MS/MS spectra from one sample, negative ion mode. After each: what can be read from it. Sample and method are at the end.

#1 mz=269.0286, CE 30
# high (over 50%)
201.041 [C8H9O6- (CHNaO2 lost)]
# mid (10 to 50%)
61.708 / 144.239
What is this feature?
Ion formula C9H10NaO8-; adduct and structure open. This ion alone may not settle the call. Retention time: 9 s.

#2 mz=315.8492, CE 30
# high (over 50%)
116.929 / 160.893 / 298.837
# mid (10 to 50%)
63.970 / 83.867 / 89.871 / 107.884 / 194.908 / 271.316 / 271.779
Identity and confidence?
Likely inorganic or metal-containing ion. Retention time: 9 s.

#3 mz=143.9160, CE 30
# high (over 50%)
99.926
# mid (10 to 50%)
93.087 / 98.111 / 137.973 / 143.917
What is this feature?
Likely inorganic or metal-containing ion. Retention time: 13 s.

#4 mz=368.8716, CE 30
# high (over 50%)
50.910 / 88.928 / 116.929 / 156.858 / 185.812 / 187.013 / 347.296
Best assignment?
Likely inorganic or metal-containing ion. Retention time: 13 s.

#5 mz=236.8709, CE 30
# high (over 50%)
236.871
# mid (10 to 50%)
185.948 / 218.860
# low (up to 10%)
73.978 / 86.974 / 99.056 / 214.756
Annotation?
Likely inorganic or metal-containing ion. Retention time: 16 s.

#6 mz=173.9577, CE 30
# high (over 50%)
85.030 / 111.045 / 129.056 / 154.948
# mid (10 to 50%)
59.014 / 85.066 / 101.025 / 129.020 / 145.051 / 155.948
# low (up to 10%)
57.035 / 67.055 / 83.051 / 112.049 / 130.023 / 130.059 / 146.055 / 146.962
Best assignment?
Not annotated. The spectrum may be mixed. Retention time: 17 s.

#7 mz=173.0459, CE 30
# high (over 50%)
111.045 [C6H7O2- (CH2O3 lost)] / 129.056 [C6H9O3- (CO2 lost)] / 154.948 / 173.046 [C7H9O5- precursor]
# mid (10 to 50%)
59.014 [C2H3O2-] / 85.030 [C4H5O2- (C3H4O3 lost)] / 85.066 [C5H9O- (C2O4 lost)] / 101.025 [C4H5O3- (C3H4O2 lost)] / 129.020 [C5H5O4- (C2H4O lost)] / 145.051 [C6H9O4- (CO lost)]
# low (up to 10%)
57.035 / 67.056 [C5H7-] / 71.014 / 83.050 [C5H7O- (C2H2O4 lost)] / 155.948
Which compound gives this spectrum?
Ion formula C7H9O5-; adduct and structure open. Retention time: 31 s.

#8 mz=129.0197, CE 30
# high (over 50%)
57.035 [C3H5O- (C2O3 lost)] / 59.014 [C2H3O2- (C3H2O2 lost)] / 85.030 [C4H5O2- (CO2 lost)]
# mid (10 to 50%)
83.989 / 111.046 / 129.020 [C5H5O4- precursor]
Best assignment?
C5H5O4-; most likely C5H6O4 as [M-H]-. No structure assigned. The spectrum may be mixed. Retention time: 31 s.
Structure candidates for C5H6O4 [M-H]-, most likely first: Acetylpyruvic acid, CC(=O)CC(=O)C(=O)O (0.21) | O=C1CCC(C(=O)O)O1 (0.11) | 3-hydroxy-2,3-dihydrofuran-2-carboxylic acid, O=C(O)C1OC=CC1O (in silico) (0.03) | something else (0.65)

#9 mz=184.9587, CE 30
# high (over 50%)
80.965 [HO3S-]
# mid (10 to 50%)
58.996 [C2H3S-] / 105.002 [C3H5O2S- (SO3 lost)] / 112.938 [HO3S2- (C3H4O2 lost)] / 120.997 [C3H5O3S- (O2S lost)] / 184.959 [C3H5O5S2- precursor]
# low (up to 10%)
88.078 / 90.077 / 109.989 / 158.154
Best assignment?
[M-H]- of C3H6O5S2; best candidate, uncertain: 2-sulfosulfanylpropanoic acid, CC(SS(=O)(=O)O)C(=O)O. Likely class: Carboxylic acids and derivatives. Retention time: 40 s.
Structure candidates for C3H6O5S2 [M-H]-, most likely first: 2-sulfosulfanylpropanoic acid, CC(SS(=O)(=O)O)C(=O)O (0.55) | something else (0.45)

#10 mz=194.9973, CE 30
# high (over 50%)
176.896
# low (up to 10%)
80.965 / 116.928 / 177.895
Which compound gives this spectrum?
Ion formula C5H7O6S-; adduct and structure open. This scan alone may not settle the call. The spectrum may be mixed. Retention time: 41 s.

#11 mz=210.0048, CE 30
# high (over 50%)
112.005 [C4H2NO3- (C4H2O3 lost)]
# mid (10 to 50%)
47.601 / 65.901 / 80.541
What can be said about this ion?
C8H4NO6-; most likely C8H5NO6 as [M-H]-. No structure assigned. This scan alone may not settle the call. Retention time: 41 s.
Structure candidates for C8H5NO6 [M-H]-, most likely first: O=C1C=CC(=O)ON2OC=CC(O1)C2=O (0.05) | 1,7,12-trioxa-5-azaspiro[5.6]dodeca-2,9-diene-4,8,11-trione, O=C1C=COC2(N1)OC(=O)C=CC(=O)O2 (0.04) | 2,7-dioxa-1-azabicyclo[6.2.1]undec-4-ene-3,6,9,11-tetrone, O=C1C=CC(=O)ON2CC(=O)C(O1)C2=O (0.03) | something else (0.88)

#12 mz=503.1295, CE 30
# high (over 50%)
282.040 [C8H13NO8P-] / 503.129 [C16H28N2O14P- precursor]
# mid (10 to 50%)
300.050 [C8H15NO9P-]
# low (up to 10%)
54.937 / 78.959 [O3P-] / 109.995 / 150.098 / 319.801
Annotation?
Tentative composition C16H28N2O14P-. Likely class: Organooxygen compounds. Retention time: 42 s.
Structure candidates for C16H29N2O14P [M-H]-, most likely first: alpha-ManpAc-(1-P-6)-ManpAc, CC(=O)NC1C(O)OC(COP(=O)(O)OC2OC(CO)C(O)C(O)C2NC(C)=O)C(O)C1O (0.08) | diacetylchitobiose-6'-phosphate, CC(=O)NC1C(O)OC(CO)C(OC2OC(COP(=O)(O)O)C(O)C(O)C2NC(C)=O)C1O (0.07) | CC(=O)NC1C(O)OC(COC2OC(CO)C(OP(=O)(O)O)C(O)C2NC(C)=O)C(O)C1O (0.07) | something else (0.78)

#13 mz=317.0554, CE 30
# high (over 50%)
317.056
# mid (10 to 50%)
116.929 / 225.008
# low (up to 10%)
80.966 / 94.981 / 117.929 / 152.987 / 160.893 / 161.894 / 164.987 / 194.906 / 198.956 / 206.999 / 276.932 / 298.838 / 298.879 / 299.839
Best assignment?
Tentative composition C9H17O10S-. Retention time: 42 s.

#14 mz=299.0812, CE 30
# high (over 50%)
96.960 [HO4S-]
# mid (10 to 50%)
73.096 / 299.082 [C10H19O8S- precursor]
Identity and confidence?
Tentative composition C10H19O8S-. This scan alone may not settle the call. Retention time: 42 s.

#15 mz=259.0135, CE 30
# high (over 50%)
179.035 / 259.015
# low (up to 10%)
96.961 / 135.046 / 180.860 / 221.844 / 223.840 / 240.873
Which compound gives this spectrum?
Ion formula C6H11O9S-; adduct and structure open. This scan alone may not settle the call. Much of the strong signal is not assigned to this ion. The spectrum may be mixed. Retention time: 43 s.

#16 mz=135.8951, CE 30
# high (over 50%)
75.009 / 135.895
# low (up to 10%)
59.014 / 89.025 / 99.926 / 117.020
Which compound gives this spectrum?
No annotation. Retention time: 43 s.

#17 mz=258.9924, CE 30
# high (over 50%)
179.035 [C9H7O4- (SO3 lost)]
# mid (10 to 50%)
96.961 [HO4S-] / 135.046 [C8H7O2-] / 180.860 / 222.862 / 240.871
# low (up to 10%)
99.030 / 111.021 / 112.024 / 238.871 / 239.871 / 240.905 / 240.916
What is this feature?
C9H7O7S-; most likely C9H8O7S as [M-H]-. No structure assigned. The spectrum may be mixed. Retention time: 43 s.
Structure candidates for C9H8O7S [M-H]-, most likely first: Caffeic acid 4-O-sulfate, O=C(O)C=Cc1ccc(OS(=O)(=O)O)c(O)c1 (0.13) | sulfo (E)-3-(3,5-dihydroxyphenyl)prop-2-enoate, O=C(C=Cc1cc(O)cc(O)c1)OS(=O)(=O)O (0.09) | caffeic acid 3-sulfate, O=C(O)C=Cc1ccc(O)c(OS(=O)(=O)O)c1 (0.08) | 3-(3-hydroxy-5-sulfooxyphenyl)prop-2-enoic acid, O=C(O)C=Cc1cc(O)cc(OS(=O)(=O)O)c1 (0.07) | something else (0.63)

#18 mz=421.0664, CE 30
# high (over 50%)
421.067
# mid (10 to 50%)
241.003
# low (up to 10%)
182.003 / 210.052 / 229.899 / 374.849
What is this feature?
Tentative composition C12H21O14S-. Retention time: 43 s.

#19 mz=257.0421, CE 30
# high (over 50%)
111.020 [C4H3N2O2-]
# mid (10 to 50%)
98.025 [C4H4NO2-]
# low (up to 10%)
72.994 [C2HO3-] / 108.046 / 110.025 [C5H4NO2-] / 152.036 [C7H6NO3-] / 156.079 / 238.869 / 257.043 [C9H9N2O7- precursor]
What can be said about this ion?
[M-H]- of C9H10N2O7; best candidate, uncertain: O=C(O)C1OC(n2ccc(=O)[nH]c2=O)C(O)C1O. Likely class: Diazines. Retention time: 43 s.
Structure candidates for C9H10N2O7 [M-H]-, most likely first: O=C(O)C1OC(n2ccc(=O)[nH]c2=O)C(O)C1O (0.50) | something else (0.50)

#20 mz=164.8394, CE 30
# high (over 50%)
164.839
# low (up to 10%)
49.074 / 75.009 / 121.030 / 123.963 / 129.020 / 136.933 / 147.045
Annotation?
Not annotated. Retention time: 43 s.

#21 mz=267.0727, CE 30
# high (over 50%)
267.073 [C9H15O9- precursor]
# mid (10 to 50%)
59.014 [C2H3O2-] / 75.009 [C2H3O3-] / 87.009 [C3H3O3-] / 89.024 [C3H5O3-] / 105.020 [C3H5O4-] / 113.026 / 124.048 / 178.858 / 253.713
What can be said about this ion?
C9H15O9-; most likely C9H16O9 as [M-H]-. No structure assigned. Retention time: 44 s.
Structure candidates for C9H16O9 [M-H]-, most likely first: 2-(beta-mannosyl)-glyceric acid, O=C(O)C(CO)OC1OC(CO)C(O)C(O)C1O (0.20) | deamino-beta-neuraminic acid, O=C(O)C1(O)CC(O)C(O)C(C(O)C(O)CO)O1 (0.14) | beta-mannosylglycerate, O=C(OC1OC(CO)C(O)C(O)C1O)C(O)CO (0.14) | O=C(OC1C(O)OC(CO)C(O)C1O)C(O)CO (0.08) | something else (0.44)

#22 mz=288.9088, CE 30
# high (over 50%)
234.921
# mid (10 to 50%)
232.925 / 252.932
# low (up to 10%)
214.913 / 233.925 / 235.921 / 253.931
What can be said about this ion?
Likely inorganic or metal-containing ion. Retention time: 44 s.

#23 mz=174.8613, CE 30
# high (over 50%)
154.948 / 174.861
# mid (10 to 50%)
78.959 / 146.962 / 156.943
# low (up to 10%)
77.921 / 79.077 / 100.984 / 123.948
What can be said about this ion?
Likely inorganic or metal-containing ion. The spectrum may be mixed. Retention time: 44 s.

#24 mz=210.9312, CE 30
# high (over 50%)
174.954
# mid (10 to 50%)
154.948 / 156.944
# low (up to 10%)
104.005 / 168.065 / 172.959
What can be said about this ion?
Likely inorganic or metal-containing ion. Retention time: 44 s.

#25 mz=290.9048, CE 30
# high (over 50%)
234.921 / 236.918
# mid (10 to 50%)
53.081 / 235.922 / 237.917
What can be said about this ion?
Likely inorganic or metal-containing ion. Retention time: 44 s.

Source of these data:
MS platform: Thermo Orbitrap Exploris 120
Group: thermophile
Strain: isolate CR2
Method: negative ion mode
Material: sterilized milk culture
Treatment: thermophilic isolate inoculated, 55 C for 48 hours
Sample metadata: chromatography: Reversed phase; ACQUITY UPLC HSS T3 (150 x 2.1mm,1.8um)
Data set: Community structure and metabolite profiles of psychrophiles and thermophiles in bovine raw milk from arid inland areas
